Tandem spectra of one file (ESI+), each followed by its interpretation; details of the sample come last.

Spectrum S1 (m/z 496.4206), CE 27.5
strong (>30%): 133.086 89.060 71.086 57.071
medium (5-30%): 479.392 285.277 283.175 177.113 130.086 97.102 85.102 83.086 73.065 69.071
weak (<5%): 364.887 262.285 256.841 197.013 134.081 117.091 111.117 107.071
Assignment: [M+NH4]+ of C26H54O7; a weak lead is 3,6,9,12,15,18-Hexaoxadotriacontan-1-ol, CCCCCCCCCCCCCCOCCOCCOCCOCCOCCOCCO or something close to it. Confidence 0.58.
Annotated peaks: 57.071 C4H9+; 69.071 C5H9+; 71.086 C5H11+; 73.065 C4H9O+; 83.086 C6H11+; 85.102 C6H13+; 97.102 C7H13+; 107.071 C4H11O3+; 117.091 C6H13O2+; 283.175 C12H27O7+
Possible structures for C26H54O7 [M+NH4]+ (probability): 3,6,9,12,15,18-Hexaoxadotriacontan-1-ol, CCCCCCCCCCCCCCOCCOCCOCCOCCOCCOCCO, p=0.58; other, p=0.42

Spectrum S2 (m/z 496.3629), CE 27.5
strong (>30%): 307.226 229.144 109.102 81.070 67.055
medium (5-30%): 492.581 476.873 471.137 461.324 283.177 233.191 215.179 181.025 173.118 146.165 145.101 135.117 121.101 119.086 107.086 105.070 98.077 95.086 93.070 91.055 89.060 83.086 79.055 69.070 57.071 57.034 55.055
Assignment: Ion formula probably C28H50NO6+.
Annotated peaks: 55.055 C4H7+; 57.034 C3H5O+; 57.071 C4H9+; 67.055 C5H7+; 69.070 C5H9+; 79.055 C6H7+; 81.070 C6H9+; 83.086 C6H11+; 91.055 C7H7+; 93.070 C7H9+; 95.086 C7H11+; 105.070 C8H9+; 107.086 C8H11+; 109.102 C8H13+; 119.086 C9H11+; 121.101 C9H13+; 135.117 C10H15+; 145.101 C11H13+; 173.118 C9H17O3+; 215.179 C16H23+; 229.144 C12H21O4+; 233.191 C16H25O+

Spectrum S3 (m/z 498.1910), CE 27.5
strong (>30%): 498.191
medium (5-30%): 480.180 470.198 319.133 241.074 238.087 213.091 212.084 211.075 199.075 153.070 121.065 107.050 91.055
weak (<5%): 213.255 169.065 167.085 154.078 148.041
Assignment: Ion formula probably C30H28NO6+. Confidence 0.70.
Annotated peaks: 91.055 C7H7+; 107.050 C7H7O+; 121.065 C8H9O+; 153.070 C12H9+; 154.078 C12H10+•; 167.085 C13H11+; 169.065 C12H9O+; 199.075 C13H11O2+; 212.084 C14H12O2+•; 213.091 C14H13O2+; 238.087 C15H12NO2+; 241.074 C14H11NO3+•; 319.133 C21H19O3+; 470.198 C29H28NO5+ (CO lost); 498.191 C30H28NO6+ precursor

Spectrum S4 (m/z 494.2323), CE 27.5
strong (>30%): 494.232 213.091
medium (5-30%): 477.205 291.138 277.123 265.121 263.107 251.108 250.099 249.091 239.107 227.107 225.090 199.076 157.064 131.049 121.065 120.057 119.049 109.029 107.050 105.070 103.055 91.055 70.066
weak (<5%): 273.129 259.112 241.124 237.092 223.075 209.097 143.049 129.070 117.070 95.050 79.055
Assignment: Small ions: 143.049 C10H7O+, 129.070 C10H9+, 121.065 C8H9O+, 117.070 C9H9+, 109.029 C6H5O2+, 107.050 C7H7O+, 105.070 C8H9+, 103.055 C8H7+, 95.050 C6H7O+, 91.055 C7H7+, 79.055 C6H7+, 70.066 C4H8N+. Commonly read as 91.055 (benzyl or tropylium), 70.066 (proline immonium), though other structures fit.

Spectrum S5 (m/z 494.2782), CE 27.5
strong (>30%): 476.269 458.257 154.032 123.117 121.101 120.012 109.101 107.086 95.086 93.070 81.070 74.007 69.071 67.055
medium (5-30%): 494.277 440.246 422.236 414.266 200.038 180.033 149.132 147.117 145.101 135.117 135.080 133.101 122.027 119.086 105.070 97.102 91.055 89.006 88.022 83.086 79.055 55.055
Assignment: Losses from the precursor: H2O to 476.269. Small ions: 149.132 C11H17+, 147.117 C11H15+, 145.101 C11H13+, 135.117 C10H15+, 133.101 C10H13+, 123.117 C9H15+, 121.101 C9H13+, 119.086 C9H11+, 109.101 C8H13+, 107.086 C8H11+, 105.070 C8H9+, 97.102 C7H13+, 95.086 C7H11+, 93.070 C7H9+, 91.055 C7H7+, 83.086 C6H11+, 81.070 C6H9+, 79.055 C6H7+, 69.071 C5H9+, 67.055 C5H7+. Commonly read as 91.055 (benzyl or tropylium), though other structures fit.

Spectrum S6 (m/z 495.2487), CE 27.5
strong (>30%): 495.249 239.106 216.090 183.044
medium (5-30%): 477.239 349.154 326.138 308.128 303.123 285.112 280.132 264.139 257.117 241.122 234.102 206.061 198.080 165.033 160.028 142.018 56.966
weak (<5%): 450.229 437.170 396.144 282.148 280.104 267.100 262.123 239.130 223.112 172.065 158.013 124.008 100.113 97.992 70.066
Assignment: Losses from the precursor: H2O to 477.239, CH3NO to 450.229. Small ions: 100.113 C6H14N+, 70.066 C4H8N+.

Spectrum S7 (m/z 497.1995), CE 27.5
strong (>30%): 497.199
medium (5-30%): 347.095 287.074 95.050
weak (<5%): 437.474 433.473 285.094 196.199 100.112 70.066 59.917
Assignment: Small ions: 100.112 C6H14N+, 95.050 C6H7O+.

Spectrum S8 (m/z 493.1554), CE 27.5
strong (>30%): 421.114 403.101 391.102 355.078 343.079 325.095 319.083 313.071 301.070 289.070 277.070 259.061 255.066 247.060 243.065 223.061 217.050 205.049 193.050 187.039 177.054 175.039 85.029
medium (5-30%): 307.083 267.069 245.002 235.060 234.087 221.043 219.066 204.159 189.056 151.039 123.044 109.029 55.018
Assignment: Small ions: 123.044 C7H7O2+, 109.029 C6H5O2+, 85.029 C4H5O2+, 55.018 C3H3O+.

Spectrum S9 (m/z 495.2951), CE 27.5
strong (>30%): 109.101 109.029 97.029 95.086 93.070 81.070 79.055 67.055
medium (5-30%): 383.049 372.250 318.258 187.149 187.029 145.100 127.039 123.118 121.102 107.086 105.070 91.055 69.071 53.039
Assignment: Ion formula probably C27H43O8+. Confidence 0.87.
Annotated peaks: 53.039 C4H5+; 67.055 C5H7+; 69.071 C5H9+; 79.055 C6H7+; 81.070 C6H9+; 91.055 C7H7+; 93.070 C7H9+; 95.086 C7H11+; 97.029 C5H5O2+; 105.070 C8H9+; 107.086 C8H11+; 109.029 C6H5O2+; 109.101 C8H13+; 121.102 C9H13+; 123.118 C9H15+; 127.039 C6H7O3+; 187.149 C14H19+

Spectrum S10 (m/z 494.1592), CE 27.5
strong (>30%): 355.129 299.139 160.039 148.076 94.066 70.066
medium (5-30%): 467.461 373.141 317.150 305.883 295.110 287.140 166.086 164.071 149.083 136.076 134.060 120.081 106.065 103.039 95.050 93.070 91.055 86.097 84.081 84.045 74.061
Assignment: Small ions: 148.076 C9H10NO+, 136.076 C8H10NO+, 120.081 C8H10N+, 106.065 C7H8N+, 103.039 C4H7O3+, 95.050 C6H7O+, 94.066 C6H8N+, 93.070 C7H9+, 91.055 C7H7+, 86.097 C5H12N+, 84.081 C5H10N+, 84.045 C4H6NO+, 74.061 C3H8NO+, 70.066 C4H8N+. Commonly read as 120.081 (phenylalanine immonium), 86.097 (leucine or isoleucine immonium), 70.066 (proline immonium), though other structures fit.

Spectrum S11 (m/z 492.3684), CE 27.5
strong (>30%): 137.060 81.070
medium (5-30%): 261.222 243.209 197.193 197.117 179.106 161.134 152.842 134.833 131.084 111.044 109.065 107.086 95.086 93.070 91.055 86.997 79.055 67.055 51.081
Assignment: Ion formula probably C29H50NO5+. Confidence 0.79.
Annotated peaks: 67.055 C5H7+; 79.055 C6H7+; 81.070 C6H9+; 91.055 C7H7+; 93.070 C7H9+; 95.086 C7H11+; 107.086 C8H11+; 109.065 C7H9O+; 111.044 C6H7O2+; 137.060 C8H9O2+; 197.117 C11H17O3+; 261.222 C18H29O+

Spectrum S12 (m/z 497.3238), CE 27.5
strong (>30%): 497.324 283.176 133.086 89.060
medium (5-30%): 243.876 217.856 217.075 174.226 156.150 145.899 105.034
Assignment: Small ions: 156.150 C8H18N3+, 133.086 C6H13O3+, 89.060 C4H9O2+. Commonly read as 133.086 (polyethylene glycol unit), 89.060 (polyethylene glycol unit), though other structures fit.

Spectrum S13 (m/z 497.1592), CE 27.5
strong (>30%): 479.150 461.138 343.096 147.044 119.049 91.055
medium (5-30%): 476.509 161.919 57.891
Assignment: Ion formula probably C30H25O7+. Confidence 0.51.
Annotated peaks: 91.055 C7H7+; 119.049 C8H7O+; 147.044 C9H7O2+; 461.138 C30H21O5+ (2 H2O lost); 479.150 C30H23O6+ (H2O lost)
Possible structures for C30H26O8 [M+H-H2O]+ (probability): Peroxisomicine a1, CC1(O)CC(=O)c2c(cc3ccc(-c4c5c(c(O)c6c(O)cccc46)C(=O)CC(C)(O)C5)c(O)c3c2O)C1, p=0.29; other, p=0.71

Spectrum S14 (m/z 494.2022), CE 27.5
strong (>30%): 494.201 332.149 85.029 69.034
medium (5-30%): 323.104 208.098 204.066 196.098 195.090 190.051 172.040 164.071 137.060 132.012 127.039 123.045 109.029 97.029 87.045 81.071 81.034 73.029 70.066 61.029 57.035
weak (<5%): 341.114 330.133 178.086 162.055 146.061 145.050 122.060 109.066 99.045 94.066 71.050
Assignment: Ion C24H32NO10+, likely [M+H]+ of C24H31NO10; structure open. Confidence 0.76.
Annotated peaks: 57.035 C3H5O+; 61.029 C2H5O2+; 69.034 C4H5O+; 70.066 C4H8N+; 73.029 C3H5O2+; 81.034 C5H5O+; 81.071 C6H9+; 85.029 C4H5O2+; 87.045 C4H7O2+; 94.066 C6H8N+; 97.029 C5H5O2+; 99.045 C5H7O2+; 109.029 C6H5O2+; 109.066 C7H9O+; 122.060 C7H8NO+; 123.045 C7H7O2+; 127.039 C6H7O3+; 137.060 C8H9O2+; 145.050 C6H9O4+; 146.061 C9H8NO+; 162.055 C9H8NO2+; 164.071 C9H10NO2+; 172.040 C10H6NO2+; 178.086 C10H12NO2+; 190.051 C10H8NO3+; 196.098 C10H14NO3+; 204.066 C11H10NO3+; 208.098 C11H14NO3+; 494.201 C24H32NO10+ precursor

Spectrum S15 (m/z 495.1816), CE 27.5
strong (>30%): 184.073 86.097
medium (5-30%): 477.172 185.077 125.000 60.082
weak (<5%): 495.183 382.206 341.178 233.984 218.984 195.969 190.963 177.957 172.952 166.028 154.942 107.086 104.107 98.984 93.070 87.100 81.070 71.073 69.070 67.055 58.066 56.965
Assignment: Losses from the precursor: H2O to 477.172. Small ions: 86.097 C5H12N+.

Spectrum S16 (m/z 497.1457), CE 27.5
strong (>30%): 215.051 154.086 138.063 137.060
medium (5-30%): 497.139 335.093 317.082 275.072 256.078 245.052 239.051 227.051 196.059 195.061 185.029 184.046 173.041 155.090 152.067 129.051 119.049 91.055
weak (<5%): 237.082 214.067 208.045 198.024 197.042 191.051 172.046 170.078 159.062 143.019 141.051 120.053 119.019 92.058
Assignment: Losses from the precursor: C6H10O5 to 335.093. Small ions: 154.086 C8H12NO2+, 91.055 C7H7+. Commonly read as 91.055 (benzyl or tropylium), though other structures fit.

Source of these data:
Organism listed for the study: Marchantia polymorpha
Acquired on: Q Exactive
Dataset: Reference metabolome of Marchantia polymorpha, several tissues, redundant spectra removed
